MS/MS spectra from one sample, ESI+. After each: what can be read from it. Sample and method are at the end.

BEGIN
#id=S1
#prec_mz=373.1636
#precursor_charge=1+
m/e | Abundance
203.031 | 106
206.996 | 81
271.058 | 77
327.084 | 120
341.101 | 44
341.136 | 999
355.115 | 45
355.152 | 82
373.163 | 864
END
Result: Formula candidates: C14H30O9P+ (65% of fragment height). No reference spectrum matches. Retention 4.0 min.

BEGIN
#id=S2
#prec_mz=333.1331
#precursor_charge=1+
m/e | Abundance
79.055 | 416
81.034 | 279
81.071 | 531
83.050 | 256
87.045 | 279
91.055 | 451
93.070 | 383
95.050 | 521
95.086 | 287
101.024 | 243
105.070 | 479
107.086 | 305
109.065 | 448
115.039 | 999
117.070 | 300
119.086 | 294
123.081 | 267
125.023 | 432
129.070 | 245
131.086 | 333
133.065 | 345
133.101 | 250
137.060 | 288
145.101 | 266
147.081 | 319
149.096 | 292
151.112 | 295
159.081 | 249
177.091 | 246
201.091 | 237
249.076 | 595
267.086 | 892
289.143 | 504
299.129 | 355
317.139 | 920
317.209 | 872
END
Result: Tentative composition C18H21O6+. (p = 0.83). Retention 4.2 min.
Peak assignments: 79.055: C6H7+; 81.034: C5H5O+; 81.071: C6H9+; 83.050: C5H7O+; 87.045: C4H7O2+; 91.055: C7H7+; 93.070: C7H9+; 95.050: C6H7O+; 95.086: C7H11+; 101.024: C4H5O3+; 105.070: C8H9+; 107.086: C8H11+; 109.065: C7H9O+; 115.039: C5H7O3+; 117.070: C9H9+; 119.086: C9H11+; 123.081: C8H11O+; 125.023: C6H5O3+; 129.070: C10H9+; 131.086: C10H11+; 133.065: C9H9O+; 133.101: C10H13+; 137.060: C8H9O2+; 145.101: C11H13+; 147.081: C10H11O+; 149.096: C10H13O+; 151.112: C10H15O+; 159.081: C11H11O+; 177.091: C11H13O2+; 201.091: C13H13O2+; 249.076: C13H13O5+; 267.086: C13H15O6+; 289.143: C17H21O4+

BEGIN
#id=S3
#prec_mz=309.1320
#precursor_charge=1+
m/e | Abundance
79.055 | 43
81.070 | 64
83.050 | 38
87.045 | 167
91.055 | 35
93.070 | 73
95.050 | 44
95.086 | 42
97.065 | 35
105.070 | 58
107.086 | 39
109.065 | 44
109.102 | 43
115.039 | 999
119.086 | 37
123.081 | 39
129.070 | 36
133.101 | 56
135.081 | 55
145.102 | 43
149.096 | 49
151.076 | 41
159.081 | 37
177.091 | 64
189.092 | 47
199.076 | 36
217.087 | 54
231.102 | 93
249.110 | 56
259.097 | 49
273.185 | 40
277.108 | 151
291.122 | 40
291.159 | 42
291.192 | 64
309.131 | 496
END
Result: Tentative composition C14H22NaO6+. This spectrum alone may not be enough to confirm it. (p = 0.67). Retention 4.0 min.
Peak assignments: 79.055: C6H7+; 81.070: C6H9+; 87.045: C4H7O2+; 93.070: C7H9+; 95.050: C6H7O+; 95.086: C7H11+; 105.070: C8H9+; 109.065: C7H9O+; 109.102: C8H13+; 115.039: C5H7O3+; 133.101: C10H13+; 135.081: C9H11O+; 145.102: C11H13+; 149.096: C10H13O+; 151.076: C9H11O2+; 177.091: C11H13O2+; 189.092: C12H13O2+; 217.087: C13H13O3+; 231.102: C14H15O3+; 249.110: C12H18NaO4+; 291.122: C14H20NaO5+; 309.131: C14H22NaO6+ (precursor)

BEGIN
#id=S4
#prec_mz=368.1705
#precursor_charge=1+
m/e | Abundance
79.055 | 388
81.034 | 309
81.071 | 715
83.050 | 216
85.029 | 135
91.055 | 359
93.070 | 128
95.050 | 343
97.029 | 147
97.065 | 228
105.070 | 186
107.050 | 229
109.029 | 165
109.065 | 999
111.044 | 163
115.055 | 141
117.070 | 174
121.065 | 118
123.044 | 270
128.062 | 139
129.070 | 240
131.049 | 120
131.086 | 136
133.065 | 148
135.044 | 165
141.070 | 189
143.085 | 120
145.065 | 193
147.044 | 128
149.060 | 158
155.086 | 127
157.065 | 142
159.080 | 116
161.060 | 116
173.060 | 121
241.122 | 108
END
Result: Formula candidates: C18H26NO7+ (100% of fragment height). Assuming C18H26NO7+: fragment formulas: 241.122 C16H17O2+, 173.060 C11H9O2+, 161.060 C10H9O2+, 159.080 C11H11O+, 157.065 C11H9O+, 155.086 C12H11+, 149.060 C9H9O2+, 147.044 C9H7O2+, 145.065 C10H9O+, 143.085 C11H11+, 141.070 C11H9+, 135.044 C8H7O2+, 133.065 C9H9O+, 131.086 C10H11+, 131.049 C9H7O+, 129.070 C10H9+, 123.044 C7H7O2+, 121.065 C8H9O+, 117.070 C9H9+, 115.055 C9H7+, 111.044 C6H7O2+, 109.065 C7H9O+, 109.029 C6H5O2+, 107.050 C7H7O+, 105.070 C8H9+, 97.065 C6H9O+, 97.029 C5H5O2+, 95.050 C6H7O+, 93.070 C7H9+, 91.055 C7H7+, 85.029 C4H5O2+, 83.050 C5H7O+, 81.071 C6H9+, 81.034 C5H5O+, 79.055 C6H7+. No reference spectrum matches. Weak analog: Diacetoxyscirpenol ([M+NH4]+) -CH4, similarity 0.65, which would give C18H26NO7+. Retention 4.0 min.

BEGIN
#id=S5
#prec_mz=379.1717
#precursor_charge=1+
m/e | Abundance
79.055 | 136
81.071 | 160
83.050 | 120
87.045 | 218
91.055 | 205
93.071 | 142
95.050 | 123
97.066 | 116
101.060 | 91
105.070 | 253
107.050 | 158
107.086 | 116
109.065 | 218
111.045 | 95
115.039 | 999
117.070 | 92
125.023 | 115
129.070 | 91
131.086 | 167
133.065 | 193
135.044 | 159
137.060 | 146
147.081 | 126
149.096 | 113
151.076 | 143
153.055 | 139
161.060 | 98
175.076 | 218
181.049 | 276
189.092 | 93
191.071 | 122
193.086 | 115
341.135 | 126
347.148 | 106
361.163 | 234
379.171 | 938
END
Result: Precursor loses H2O to 361.163. Formula candidates: C15H27N2O9+ (100% of fragment height). Top candidate: [M+H]+ of C15H26N2O9. Assuming C15H27N2O9+: peaks explained: 361.163 C15H25N2O8+, 193.086 C11H13O3+, 191.071 C11H11O3+, 189.092 C12H13O2+, 181.049 C9H9O4+, 175.076 C11H11O2+, 161.060 C10H9O2+, 153.055 C8H9O3+, 151.076 C9H11O2+, 149.096 C10H13O+, 147.081 C10H11O+, 137.060 C8H9O2+, 135.044 C8H7O2+, 133.065 C9H9O+, 131.086 C10H11+, 129.070 C10H9+, 125.023 C6H5O3+, 117.070 C9H9+, 115.039 C5H7O3+, 111.045 C6H7O2+, 109.065 C7H9O+, 107.086 C8H11+, 107.050 C7H7O+, 105.070 C8H9+, 101.060 C5H9O2+, 97.066 C6H9O+, 95.050 C6H7O+, 93.071 C7H9+, 91.055 C7H7+, 87.045 C4H7O2+, 83.050 C5H7O+, 81.071 C6H9+, 79.055 C6H7+. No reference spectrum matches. Retention 4.3 min.

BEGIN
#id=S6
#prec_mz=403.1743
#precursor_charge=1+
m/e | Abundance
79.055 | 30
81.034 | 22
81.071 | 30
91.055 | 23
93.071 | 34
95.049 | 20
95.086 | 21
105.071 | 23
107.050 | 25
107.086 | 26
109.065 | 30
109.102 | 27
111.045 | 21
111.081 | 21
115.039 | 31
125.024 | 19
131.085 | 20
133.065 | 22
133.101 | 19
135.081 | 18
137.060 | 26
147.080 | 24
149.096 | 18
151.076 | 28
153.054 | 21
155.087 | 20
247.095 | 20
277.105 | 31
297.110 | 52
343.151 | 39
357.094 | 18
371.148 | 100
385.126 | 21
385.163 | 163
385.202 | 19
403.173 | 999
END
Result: Small ions: 155.087 C12H11+, 149.096 C10H13O+, 135.081 C9H11O+, 133.101 C10H13+, 131.085 C10H11+, 125.024 C6H5O3+, 115.039 C5H7O3+, 111.081 C7H11O+, 111.045 C6H7O2+, 109.102 C8H13+, 109.065 C7H9O+, 107.086 C8H11+, 107.050 C7H7O+, 105.071 C8H9+, 95.086 C7H11+, 95.049 C6H7O+, 93.071 C7H9+, 91.055 C7H7+, 81.071 C6H9+, 81.034 C5H5O+, 79.055 C6H7+. Formula candidates: C20H28NaO7+ (100% of fragment height). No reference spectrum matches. Retention 4.3 min.

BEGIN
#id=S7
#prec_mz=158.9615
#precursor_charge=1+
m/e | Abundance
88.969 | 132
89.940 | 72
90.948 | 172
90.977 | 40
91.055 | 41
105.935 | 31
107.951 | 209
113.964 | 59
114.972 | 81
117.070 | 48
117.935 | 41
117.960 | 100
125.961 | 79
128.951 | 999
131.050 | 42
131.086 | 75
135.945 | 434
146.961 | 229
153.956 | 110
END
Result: Reads as inorganic or metal-containing ion. (p = 0.80). Retention 4.0 min.

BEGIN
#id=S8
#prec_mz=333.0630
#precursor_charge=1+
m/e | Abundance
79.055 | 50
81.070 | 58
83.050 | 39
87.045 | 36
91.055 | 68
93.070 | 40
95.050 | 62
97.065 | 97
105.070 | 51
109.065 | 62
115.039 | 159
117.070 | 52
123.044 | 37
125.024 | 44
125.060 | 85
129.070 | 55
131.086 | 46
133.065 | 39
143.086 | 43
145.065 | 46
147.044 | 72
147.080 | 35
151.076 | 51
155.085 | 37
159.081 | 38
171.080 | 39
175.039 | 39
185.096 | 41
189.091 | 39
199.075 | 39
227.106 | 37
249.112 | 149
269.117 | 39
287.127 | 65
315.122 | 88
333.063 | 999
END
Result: [M+Na]+ of C12H14N4O4S; probably Sulfadimethoxine, COc1cc(NS(=O)(=O)c2ccc(N)cc2)nc(OC)n1 or a near isomer. Another ion of the same compound would help confirm this. (p = 0.72). Retention 4.1 min.
Peak assignments: 79.055: C6H7+; 81.070: C6H9+; 83.050: C5H7O+; 87.045: C4H7O2+; 91.055: C7H7+; 93.070: C7H9+; 95.050: C6H7O+; 97.065: C6H9O+; 105.070: C8H9+; 109.065: C7H9O+; 115.039: C5H7O3+; 117.070: C9H9+; 123.044: C7H7O2+; 125.024: C6H5O3+; 125.060: C7H9O2+; 129.070: C10H9+; 131.086: C10H11+; 133.065: C9H9O+; 145.065: C10H9O+; 147.044: C9H7O2+; 147.080: C10H11O+; 151.076: C9H11O2+; 175.039: C10H7O3+; 189.091: C10H11N3O+•; 333.063: C12H14N4NaO4S+ (precursor)

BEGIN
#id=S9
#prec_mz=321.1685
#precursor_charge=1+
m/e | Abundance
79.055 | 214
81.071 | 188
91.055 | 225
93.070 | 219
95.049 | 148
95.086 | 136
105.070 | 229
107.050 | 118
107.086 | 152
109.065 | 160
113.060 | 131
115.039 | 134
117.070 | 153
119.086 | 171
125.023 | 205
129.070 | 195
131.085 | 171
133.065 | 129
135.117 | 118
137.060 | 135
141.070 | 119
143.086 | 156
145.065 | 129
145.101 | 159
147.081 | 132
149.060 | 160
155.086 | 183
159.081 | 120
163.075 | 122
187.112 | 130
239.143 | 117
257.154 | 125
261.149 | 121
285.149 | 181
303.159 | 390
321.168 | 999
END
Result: Precursor loses H2O to 303.159, 2 H2O to 285.149, C2H4O2 to 261.149. Formula candidates: C18H25O5+ (100% of fragment height). Assuming C18H25O5+: peaks explained: 303.159 C18H23O4+, 285.149 C18H21O3+, 261.149 C16H21O3+, 257.154 C17H21O2+, 239.143 C17H19O+, 187.112 C13H15O+, 163.075 C10H11O2+, 159.081 C11H11O+, 155.086 C12H11+, 149.060 C9H9O2+, 147.081 C10H11O+, 145.101 C11H13+, 145.065 C10H9O+, 143.086 C11H11+, 141.070 C11H9+, 137.060 C8H9O2+, 135.117 C10H15+, 133.065 C9H9O+, 131.085 C10H11+, 129.070 C10H9+, 125.023 C6H5O3+, 119.086 C9H11+, 117.070 C9H9+, 115.039 C5H7O3+, 113.060 C6H9O2+, 109.065 C7H9O+, 107.086 C8H11+, 107.050 C7H7O+, 105.070 C8H9+, 95.086 C7H11+, 95.049 C6H7O+, 93.070 C7H9+, 91.055 C7H7+, 81.071 C6H9+, 79.055 C6H7+. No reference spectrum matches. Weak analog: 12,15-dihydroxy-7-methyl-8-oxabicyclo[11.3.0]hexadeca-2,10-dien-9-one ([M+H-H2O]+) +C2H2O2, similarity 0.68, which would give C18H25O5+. Retention 4.0 min.

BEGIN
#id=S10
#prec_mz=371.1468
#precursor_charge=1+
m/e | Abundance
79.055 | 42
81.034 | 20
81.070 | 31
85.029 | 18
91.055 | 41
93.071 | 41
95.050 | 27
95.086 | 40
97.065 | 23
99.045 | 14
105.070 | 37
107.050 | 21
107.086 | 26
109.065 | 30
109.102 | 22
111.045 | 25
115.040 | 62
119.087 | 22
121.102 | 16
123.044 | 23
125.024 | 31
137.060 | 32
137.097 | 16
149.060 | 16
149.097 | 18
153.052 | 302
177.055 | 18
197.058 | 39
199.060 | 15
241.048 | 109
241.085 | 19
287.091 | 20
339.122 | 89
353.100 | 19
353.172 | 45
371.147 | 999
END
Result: Tentative composition C19H24NaO6+. (p = 0.83). Retention 4.3 min.
Peak assignments: 79.055: C6H7+; 81.034: C5H5O+; 81.070: C6H9+; 85.029: C4H5O2+; 91.055: C7H7+; 93.071: C7H9+; 95.050: C6H7O+; 95.086: C7H11+; 97.065: C6H9O+; 99.045: C5H7O2+; 105.070: C8H9+; 107.050: C7H7O+; 107.086: C8H11+; 109.065: C7H9O+; 109.102: C8H13+; 111.045: C6H7O2+; 115.040: C5H7O3+; 119.087: C9H11+; 121.102: C9H13+; 123.044: C7H7O2+; 125.024: C6H5O3+; 137.060: C8H9O2+; 137.097: C9H13O+; 149.060: C9H9O2+; 149.097: C10H13O+; 153.052: C6H10NaO3+; 177.055: C10H9O3+; 197.058: C11H10NaO2+; 199.060: C9H11O5+; 241.048: C12H10NaO4+; 241.085: C13H14NaO3+; 287.091: C14H16NaO5+; 339.122: C18H20NaO5+; 371.147: C19H24NaO6+ (precursor)

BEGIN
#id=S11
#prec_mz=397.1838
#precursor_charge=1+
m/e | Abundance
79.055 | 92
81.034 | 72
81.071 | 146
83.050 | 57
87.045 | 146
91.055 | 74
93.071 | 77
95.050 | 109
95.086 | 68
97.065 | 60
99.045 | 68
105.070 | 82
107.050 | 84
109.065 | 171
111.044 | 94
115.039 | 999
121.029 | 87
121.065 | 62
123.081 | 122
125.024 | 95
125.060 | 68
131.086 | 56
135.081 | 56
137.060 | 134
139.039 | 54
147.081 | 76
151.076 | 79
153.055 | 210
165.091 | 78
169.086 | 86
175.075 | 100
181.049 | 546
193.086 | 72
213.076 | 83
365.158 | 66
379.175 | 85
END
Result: Likely formula C20H28O8 ([M+H]+, ion C20H29O8+). (p = 0.87). Retention 4.1 min.
Peak assignments: 79.055: C6H7+; 81.034: C5H5O+; 81.071: C6H9+; 83.050: C5H7O+; 87.045: C4H7O2+; 91.055: C7H7+; 93.071: C7H9+; 95.050: C6H7O+; 95.086: C7H11+; 97.065: C6H9O+; 99.045: C5H7O2+; 105.070: C8H9+; 107.050: C7H7O+; 109.065: C7H9O+; 111.044: C6H7O2+; 115.039: C5H7O3+; 121.029: C7H5O2+; 121.065: C8H9O+; 123.081: C8H11O+; 125.024: C6H5O3+; 125.060: C7H9O2+; 131.086: C10H11+; 135.081: C9H11O+; 137.060: C8H9O2+; 139.039: C7H7O3+; 147.081: C10H11O+; 151.076: C9H11O2+; 153.055: C8H9O3+; 165.091: C10H13O2+; 169.086: C9H13O3+; 175.075: C11H11O2+; 181.049: C9H9O4+; 193.086: C11H13O3+; 213.076: C10H13O5+; 379.175: C20H27O7+

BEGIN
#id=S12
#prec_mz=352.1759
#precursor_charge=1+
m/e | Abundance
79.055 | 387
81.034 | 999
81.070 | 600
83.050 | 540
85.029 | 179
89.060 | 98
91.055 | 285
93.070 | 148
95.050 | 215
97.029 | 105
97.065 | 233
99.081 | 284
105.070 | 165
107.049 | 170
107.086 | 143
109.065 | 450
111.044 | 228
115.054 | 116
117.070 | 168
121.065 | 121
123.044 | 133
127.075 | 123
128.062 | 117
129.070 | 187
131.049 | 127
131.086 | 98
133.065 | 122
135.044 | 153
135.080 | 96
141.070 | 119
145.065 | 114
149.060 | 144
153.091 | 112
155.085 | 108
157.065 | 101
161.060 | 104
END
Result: Likely formula C18H22O6 ([M+NH4]+, ion C18H26NO6+). (p = 0.76). Retention 4.0 min.
Peak assignments: 79.055: C6H7+; 81.034: C5H5O+; 81.070: C6H9+; 83.050: C5H7O+; 85.029: C4H5O2+; 89.060: C4H9O2+; 91.055: C7H7+; 93.070: C7H9+; 95.050: C6H7O+; 97.029: C5H5O2+; 97.065: C6H9O+; 99.081: C6H11O+; 105.070: C8H9+; 107.049: C7H7O+; 107.086: C8H11+; 109.065: C7H9O+; 111.044: C6H7O2+; 115.054: C9H7+; 117.070: C9H9+; 121.065: C8H9O+; 123.044: C7H7O2+; 127.075: C7H11O2+; 128.062: C10H8+•; 129.070: C10H9+; 131.049: C9H7O+; 131.086: C10H11+; 133.065: C9H9O+; 135.044: C8H7O2+; 135.080: C9H11O+; 141.070: C11H9+; 145.065: C10H9O+; 149.060: C9H9O2+; 153.091: C9H13O2+; 155.085: C12H11+; 157.065: C11H9O+; 161.060: C10H9O2+

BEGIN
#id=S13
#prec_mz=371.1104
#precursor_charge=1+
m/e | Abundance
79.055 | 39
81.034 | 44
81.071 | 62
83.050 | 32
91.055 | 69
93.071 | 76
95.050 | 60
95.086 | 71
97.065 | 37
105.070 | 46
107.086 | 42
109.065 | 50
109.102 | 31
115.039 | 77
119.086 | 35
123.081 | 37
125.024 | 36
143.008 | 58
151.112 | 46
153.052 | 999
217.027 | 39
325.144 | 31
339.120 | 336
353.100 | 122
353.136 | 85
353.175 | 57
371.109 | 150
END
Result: Tentative composition C18H20NaO7+. (p = 0.76). Retention 4.3 min.
Peak assignments: 81.034: C5H5O+; 81.071: C6H9+; 91.055: C7H7+; 93.071: C7H9+; 95.050: C6H7O+; 95.086: C7H11+; 105.070: C8H9+; 107.086: C8H11+; 109.065: C7H9O+; 115.039: C5H7O3+; 151.112: C10H15O+; 153.052: C6H10NaO3+; 353.100: C18H18NaO6+; 371.109: C18H20NaO7+ (precursor)

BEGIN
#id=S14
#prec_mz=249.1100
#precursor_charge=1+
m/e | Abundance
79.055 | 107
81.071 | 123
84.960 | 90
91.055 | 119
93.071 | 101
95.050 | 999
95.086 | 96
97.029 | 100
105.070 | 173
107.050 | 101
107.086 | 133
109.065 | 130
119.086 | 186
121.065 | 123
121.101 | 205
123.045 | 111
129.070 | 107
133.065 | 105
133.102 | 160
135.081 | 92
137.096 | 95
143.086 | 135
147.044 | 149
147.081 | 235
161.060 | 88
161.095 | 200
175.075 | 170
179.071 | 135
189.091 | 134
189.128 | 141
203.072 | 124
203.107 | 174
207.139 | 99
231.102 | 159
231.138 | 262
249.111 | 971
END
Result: Tentative composition C12H18NaO4+. (p = 0.59). Retention 4.2 min.
Peak assignments: 79.055: C6H7+; 81.071: C6H9+; 91.055: C7H7+; 93.071: C7H9+; 95.050: C6H7O+; 95.086: C7H11+; 97.029: C5H5O2+; 105.070: C8H9+; 107.050: C7H7O+; 107.086: C8H11+; 109.065: C7H9O+; 119.086: C9H11+; 121.065: C8H9O+; 121.101: C9H13+; 123.045: C7H7O2+; 129.070: C10H9+; 133.065: C9H9O+; 133.102: C10H13+; 135.081: C9H11O+; 137.096: C9H13O+; 143.086: C11H11+; 147.044: C9H7O2+; 147.081: C10H11O+; 161.060: C10H9O2+; 175.075: C11H11O2+; 179.071: C10H11O3+; 189.091: C12H13O2+; 249.111: C12H18NaO4+ (precursor)

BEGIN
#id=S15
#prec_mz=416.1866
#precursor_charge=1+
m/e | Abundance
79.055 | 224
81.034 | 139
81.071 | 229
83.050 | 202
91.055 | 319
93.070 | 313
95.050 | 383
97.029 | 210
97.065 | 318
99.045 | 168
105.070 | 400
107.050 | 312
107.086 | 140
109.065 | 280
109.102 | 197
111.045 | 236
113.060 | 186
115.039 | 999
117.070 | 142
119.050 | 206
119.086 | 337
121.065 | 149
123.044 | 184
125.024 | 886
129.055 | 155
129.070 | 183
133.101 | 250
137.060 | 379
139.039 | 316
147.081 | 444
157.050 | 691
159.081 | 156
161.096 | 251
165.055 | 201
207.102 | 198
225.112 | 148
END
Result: Small ions: 139.039 C7H7O3+, 133.101 C10H13+, 129.070 C10H9+, 129.055 C6H9O3+, 125.024 C6H5O3+, 123.044 C7H7O2+, 121.065 C8H9O+, 119.086 C9H11+, 117.070 C9H9+, 115.039 C5H7O3+, 113.060 C6H9O2+, 111.045 C6H7O2+, 109.102 C8H13+, 109.065 C7H9O+, 107.086 C8H11+, 107.050 C7H7O+, 105.070 C8H9+, 99.045 C5H7O2+, 97.065 C6H9O+, 97.029 C5H5O2+, 95.050 C6H7O+, 93.070 C7H9+, 91.055 C7H7+, 83.050 C5H7O+, 81.071 C6H9+, 81.034 C5H5O+, 79.055 C6H7+. Possible markers: 91.055 (benzyl or tropylium). Formula candidates: C26H26NO4+ (100% of fragment height); C23H27FNO5+ (100% of fragment height). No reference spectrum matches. Retention 4.3 min.

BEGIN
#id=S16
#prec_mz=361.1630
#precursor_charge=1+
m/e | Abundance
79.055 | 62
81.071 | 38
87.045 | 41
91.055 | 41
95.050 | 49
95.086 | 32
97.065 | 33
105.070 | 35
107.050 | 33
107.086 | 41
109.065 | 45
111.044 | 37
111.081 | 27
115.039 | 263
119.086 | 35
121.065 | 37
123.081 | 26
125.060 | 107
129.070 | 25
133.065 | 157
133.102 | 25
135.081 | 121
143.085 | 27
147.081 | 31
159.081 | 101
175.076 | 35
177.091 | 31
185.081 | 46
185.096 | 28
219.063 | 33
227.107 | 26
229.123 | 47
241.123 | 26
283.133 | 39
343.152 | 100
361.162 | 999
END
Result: Precursor loses H2O to 343.152. Formula candidates: C20H25O6+ (94% of fragment height). Assuming C20H25O6+: fragments: 283.133 C18H19O3+, 241.123 C16H17O2+, 229.123 C15H17O2+, 227.107 C15H15O2+, 185.096 C13H13O+, 185.081 C9H13O4+, 177.091 C11H13O2+, 175.076 C11H11O2+, 159.081 C11H11O+, 147.081 C10H11O+, 143.085 C11H11+, 135.081 C9H11O+, 133.102 C10H13+, 133.065 C9H9O+, 129.070 C10H9+, 125.060 C7H9O2+, 123.081 C8H11O+, 121.065 C8H9O+, 119.086 C9H11+, 115.039 C5H7O3+, 111.081 C7H11O+, 111.044 C6H7O2+, 109.065 C7H9O+, 107.086 C8H11+, 107.050 C7H7O+, 105.070 C8H9+, 97.065 C6H9O+, 95.086 C7H11+, 95.050 C6H7O+, 91.055 C7H7+, 87.045 C4H7O2+, 81.071 C6H9+, 79.055 C6H7+. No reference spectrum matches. Retention 4.1 min.

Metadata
Source: Stachytarpheta cayennensis
Instrument: Q Exactive
Extract: methanol-water (4:1)
Method: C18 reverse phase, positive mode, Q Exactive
Material: plant
Latitude and longitude as deposited: 21.64 N, 158.07 W
Study: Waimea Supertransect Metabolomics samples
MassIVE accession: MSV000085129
